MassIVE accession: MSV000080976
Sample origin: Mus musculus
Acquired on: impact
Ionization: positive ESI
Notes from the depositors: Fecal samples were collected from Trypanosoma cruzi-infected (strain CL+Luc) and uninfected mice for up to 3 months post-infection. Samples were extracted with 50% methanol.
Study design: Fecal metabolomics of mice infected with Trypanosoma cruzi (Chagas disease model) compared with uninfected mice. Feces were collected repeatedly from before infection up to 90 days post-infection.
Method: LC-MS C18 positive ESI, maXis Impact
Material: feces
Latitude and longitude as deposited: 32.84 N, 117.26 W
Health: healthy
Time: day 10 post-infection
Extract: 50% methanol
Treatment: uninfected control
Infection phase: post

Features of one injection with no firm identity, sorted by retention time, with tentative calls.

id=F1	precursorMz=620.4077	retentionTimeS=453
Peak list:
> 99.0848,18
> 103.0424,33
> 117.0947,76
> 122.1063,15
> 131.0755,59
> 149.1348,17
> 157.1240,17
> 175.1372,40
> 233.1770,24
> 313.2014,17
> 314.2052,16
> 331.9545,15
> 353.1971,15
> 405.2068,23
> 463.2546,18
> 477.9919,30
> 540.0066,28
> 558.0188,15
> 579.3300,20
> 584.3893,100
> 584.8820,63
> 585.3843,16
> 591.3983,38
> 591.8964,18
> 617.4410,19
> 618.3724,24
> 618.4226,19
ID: Losses from the precursor: 2 H2O to 584.3893.

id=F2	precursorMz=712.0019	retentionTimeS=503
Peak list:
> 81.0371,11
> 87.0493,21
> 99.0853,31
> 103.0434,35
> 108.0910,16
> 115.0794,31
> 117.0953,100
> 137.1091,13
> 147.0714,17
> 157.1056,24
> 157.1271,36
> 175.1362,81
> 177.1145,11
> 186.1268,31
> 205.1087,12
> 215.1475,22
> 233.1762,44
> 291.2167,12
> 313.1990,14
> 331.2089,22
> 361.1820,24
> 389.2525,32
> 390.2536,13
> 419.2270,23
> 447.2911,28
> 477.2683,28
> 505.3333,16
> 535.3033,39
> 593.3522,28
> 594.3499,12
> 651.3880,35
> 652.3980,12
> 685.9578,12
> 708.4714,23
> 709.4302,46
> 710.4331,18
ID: Unassigned.

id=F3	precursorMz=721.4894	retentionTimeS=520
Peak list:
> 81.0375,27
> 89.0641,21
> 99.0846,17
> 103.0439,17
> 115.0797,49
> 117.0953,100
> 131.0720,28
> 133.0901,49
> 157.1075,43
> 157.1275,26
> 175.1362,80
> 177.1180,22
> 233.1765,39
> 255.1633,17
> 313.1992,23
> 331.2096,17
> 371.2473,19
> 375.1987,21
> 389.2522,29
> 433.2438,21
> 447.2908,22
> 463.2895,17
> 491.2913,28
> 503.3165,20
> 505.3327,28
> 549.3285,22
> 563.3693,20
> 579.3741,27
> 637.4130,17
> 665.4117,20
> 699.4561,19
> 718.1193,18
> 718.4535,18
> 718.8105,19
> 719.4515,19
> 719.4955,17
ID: Ion formula probably C39H70NaO10+. The call may need more than this one scan.

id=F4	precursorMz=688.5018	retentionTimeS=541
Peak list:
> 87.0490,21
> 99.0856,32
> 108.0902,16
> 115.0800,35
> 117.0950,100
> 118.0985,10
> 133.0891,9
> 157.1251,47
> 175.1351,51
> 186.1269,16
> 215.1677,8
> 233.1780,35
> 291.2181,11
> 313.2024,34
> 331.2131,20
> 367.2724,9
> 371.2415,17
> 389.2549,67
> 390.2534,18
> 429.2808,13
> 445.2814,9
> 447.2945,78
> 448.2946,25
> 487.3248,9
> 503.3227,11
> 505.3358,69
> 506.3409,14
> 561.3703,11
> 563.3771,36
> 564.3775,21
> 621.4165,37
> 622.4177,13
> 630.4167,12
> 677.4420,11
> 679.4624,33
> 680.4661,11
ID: Ion formula probably C37H70NO10+. The call may need more than this one scan.
Peak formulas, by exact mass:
  m/z 291.2181 C15H31O5+
  m/z 313.2024 C17H29O5+
  m/z 331.2131 C17H31O6+
  m/z 367.2724 C18H39O7+
  m/z 371.2415 C27H31O+
  m/z 390.2534 C19H36NO7+
  m/z 445.2814 C23H41O8+
  m/z 447.2945 C23H43O8+
  m/z 448.2946 C22H42NO8+
  m/z 503.3227 C26H47O9+
  m/z 505.3358 C26H49O9+
  m/z 561.3703 C29H53O10+
  m/z 563.3771 C29H55O10+
  m/z 564.3775 C28H54NO10+

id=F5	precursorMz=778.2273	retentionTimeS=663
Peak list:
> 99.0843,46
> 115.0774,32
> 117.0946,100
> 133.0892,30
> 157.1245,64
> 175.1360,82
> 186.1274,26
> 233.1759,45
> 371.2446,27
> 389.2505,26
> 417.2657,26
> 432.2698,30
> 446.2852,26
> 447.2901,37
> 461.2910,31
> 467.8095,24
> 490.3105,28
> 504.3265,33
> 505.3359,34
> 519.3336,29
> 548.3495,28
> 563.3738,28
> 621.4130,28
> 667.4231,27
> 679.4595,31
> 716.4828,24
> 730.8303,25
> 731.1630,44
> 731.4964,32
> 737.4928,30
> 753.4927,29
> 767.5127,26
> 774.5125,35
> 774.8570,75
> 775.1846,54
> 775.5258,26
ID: Unassigned.

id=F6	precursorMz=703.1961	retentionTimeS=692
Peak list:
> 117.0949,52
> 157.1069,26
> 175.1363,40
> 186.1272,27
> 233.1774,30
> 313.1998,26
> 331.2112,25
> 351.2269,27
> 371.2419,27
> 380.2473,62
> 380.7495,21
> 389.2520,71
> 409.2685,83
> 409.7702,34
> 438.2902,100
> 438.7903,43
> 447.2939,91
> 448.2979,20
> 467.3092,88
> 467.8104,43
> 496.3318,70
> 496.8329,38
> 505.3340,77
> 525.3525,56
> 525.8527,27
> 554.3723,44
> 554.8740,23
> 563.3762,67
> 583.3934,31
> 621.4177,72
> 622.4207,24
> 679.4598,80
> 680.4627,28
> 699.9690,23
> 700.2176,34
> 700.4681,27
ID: Unknown.

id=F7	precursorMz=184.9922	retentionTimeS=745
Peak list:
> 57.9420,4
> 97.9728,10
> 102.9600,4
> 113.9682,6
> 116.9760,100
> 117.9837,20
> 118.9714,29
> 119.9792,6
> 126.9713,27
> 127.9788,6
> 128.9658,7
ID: Reads as inorganic or metal-containing ion.
